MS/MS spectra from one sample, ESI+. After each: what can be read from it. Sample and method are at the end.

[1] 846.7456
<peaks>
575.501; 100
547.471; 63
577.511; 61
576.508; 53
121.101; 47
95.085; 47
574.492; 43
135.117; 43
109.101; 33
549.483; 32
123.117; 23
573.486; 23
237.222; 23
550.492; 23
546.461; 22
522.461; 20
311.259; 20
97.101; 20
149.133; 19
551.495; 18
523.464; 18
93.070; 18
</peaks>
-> Ion formula probably C53H98NO6+. What was isolated is the M+2 isotope of that ion. It comes off at 1637 s.

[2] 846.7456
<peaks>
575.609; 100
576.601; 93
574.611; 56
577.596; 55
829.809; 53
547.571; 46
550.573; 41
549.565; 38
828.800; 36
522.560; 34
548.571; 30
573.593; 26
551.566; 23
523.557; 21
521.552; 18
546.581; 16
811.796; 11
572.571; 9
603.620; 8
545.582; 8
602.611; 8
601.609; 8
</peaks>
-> Ion formula probably C53H98NO6+. What was isolated is the M+2 isotope of that ion. It comes off at 1638 s.

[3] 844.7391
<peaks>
575.564; 100
573.545; 61 "C35H73O5+"
549.557; 50
827.789; 46
521.520; 42
547.531; 32
545.519; 16 "C36H67NO2+•"
571.550; 12
523.537; 9
809.831; 9
601.565; 8
577.588; 8
599.566; 7
603.580; 4
311.295; 4
313.302; 3
576.445; 3
574.615; 3
285.267; 2
</peaks>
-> Ion formula probably C53H98NO6+. Likely class: Glycerolipids. Estimated probability 0.66. It comes off at 1639 s.

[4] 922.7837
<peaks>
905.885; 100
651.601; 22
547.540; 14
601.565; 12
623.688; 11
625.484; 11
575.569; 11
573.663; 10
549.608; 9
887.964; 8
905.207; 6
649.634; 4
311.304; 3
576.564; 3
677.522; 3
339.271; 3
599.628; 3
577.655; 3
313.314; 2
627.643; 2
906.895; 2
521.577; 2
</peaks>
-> Ion formula probably C59H104NO6+. Much of the strong signal is not assigned to this ion. It comes off at 1641 s.

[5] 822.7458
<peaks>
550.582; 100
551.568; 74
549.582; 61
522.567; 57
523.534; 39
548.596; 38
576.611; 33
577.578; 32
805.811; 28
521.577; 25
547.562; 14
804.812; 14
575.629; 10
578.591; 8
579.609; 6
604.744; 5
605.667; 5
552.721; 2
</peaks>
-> Ion formula C51H98NO6+; adduct and structure open. What was isolated is the M+2 isotope of that ion. It comes off at 1643 s.

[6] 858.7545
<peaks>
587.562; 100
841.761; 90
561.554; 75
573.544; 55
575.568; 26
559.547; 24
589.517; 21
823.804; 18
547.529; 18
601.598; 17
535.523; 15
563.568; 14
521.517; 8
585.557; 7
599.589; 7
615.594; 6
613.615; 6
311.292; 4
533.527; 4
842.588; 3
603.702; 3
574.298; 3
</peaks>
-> Ion formula probably C54H100NO6+. It comes off at 1643 s.

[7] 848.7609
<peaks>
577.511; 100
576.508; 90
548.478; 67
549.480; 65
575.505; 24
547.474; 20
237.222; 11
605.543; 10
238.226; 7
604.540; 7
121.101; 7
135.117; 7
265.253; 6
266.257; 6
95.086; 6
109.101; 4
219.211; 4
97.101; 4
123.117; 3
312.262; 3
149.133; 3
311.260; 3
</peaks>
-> Ion formula C53H100NO6+; adduct and structure open. What was isolated is the M+2 isotope of that ion. It comes off at 1643 s.

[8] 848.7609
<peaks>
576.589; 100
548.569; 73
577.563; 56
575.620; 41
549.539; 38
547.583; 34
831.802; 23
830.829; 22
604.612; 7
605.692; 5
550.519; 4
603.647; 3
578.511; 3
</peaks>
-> Ion formula probably C53H100NO6+. What was isolated is the M+2 isotope of that ion. It comes off at 1643 s.

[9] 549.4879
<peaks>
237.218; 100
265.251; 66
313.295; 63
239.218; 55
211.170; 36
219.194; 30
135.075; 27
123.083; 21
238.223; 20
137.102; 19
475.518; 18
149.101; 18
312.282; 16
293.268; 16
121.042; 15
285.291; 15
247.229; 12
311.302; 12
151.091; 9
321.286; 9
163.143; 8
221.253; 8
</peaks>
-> Ion formula probably C35H65O4+. Much of the strong signal is not assigned to this ion. It comes off at 1644 s.

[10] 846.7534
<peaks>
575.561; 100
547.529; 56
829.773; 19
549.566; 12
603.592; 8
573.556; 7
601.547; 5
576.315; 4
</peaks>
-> Ion formula C53H100NO6+; adduct and structure open. This scan alone may not settle the call. It comes off at 1647 s.

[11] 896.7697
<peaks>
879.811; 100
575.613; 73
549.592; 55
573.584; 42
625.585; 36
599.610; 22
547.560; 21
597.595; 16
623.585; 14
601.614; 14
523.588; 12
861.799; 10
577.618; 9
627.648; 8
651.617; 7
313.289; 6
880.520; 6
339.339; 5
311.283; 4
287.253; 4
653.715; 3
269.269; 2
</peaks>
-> Ion formula probably C57H102NO6+. It comes off at 1647 s.

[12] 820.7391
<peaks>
549.559; 100 "C37H73O2+"
547.608; 29
521.561; 23
575.587; 16
523.570; 9
577.603; 8
803.793; 8
550.320; 4
</peaks>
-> Ion formula C51H98NO6+; adduct and structure open. Likely class: Glycerolipids. This scan alone may not settle the call. Estimated probability 0.97. It comes off at 1651 s.

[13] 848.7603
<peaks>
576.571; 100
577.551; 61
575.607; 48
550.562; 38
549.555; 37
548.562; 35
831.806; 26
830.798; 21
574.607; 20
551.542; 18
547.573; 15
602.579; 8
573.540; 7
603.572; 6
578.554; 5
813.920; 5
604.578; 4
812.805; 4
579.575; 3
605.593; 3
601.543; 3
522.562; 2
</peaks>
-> Ion formula C53H100NO6+; adduct and structure open. What was isolated is the M+2 isotope of that ion. It comes off at 1653 s.

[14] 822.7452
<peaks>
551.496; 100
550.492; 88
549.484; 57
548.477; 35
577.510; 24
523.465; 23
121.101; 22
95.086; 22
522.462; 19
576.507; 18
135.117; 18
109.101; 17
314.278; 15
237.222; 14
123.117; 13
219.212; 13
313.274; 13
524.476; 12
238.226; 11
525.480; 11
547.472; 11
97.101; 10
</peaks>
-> Ion formula probably C51H98NO6+. What was isolated is the M+2 isotope of that ion. It comes off at 1653 s.

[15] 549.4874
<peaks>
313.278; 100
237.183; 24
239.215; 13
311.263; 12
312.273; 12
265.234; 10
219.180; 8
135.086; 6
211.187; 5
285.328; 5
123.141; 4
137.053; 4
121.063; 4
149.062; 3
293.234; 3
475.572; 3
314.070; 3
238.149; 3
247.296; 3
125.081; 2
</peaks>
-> Ion formula C35H65O4+; adduct and structure open. This scan alone may not settle the call. Much of the strong signal is not assigned to this ion. It comes off at 1653 s.

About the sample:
Species: Homo sapiens
Mass spectrometer: LTQ Orbitrap Velos
Study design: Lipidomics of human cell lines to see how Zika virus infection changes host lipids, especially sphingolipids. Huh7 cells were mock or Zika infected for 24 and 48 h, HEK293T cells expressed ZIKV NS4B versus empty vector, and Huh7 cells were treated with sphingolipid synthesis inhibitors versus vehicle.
Strain: Huh7 cell line
Time: 72 h
Dose: 30 uM
Method: positive ion mode lipidomics, LC-MS/MS
Material: cultured cells (lipid extract)
Title: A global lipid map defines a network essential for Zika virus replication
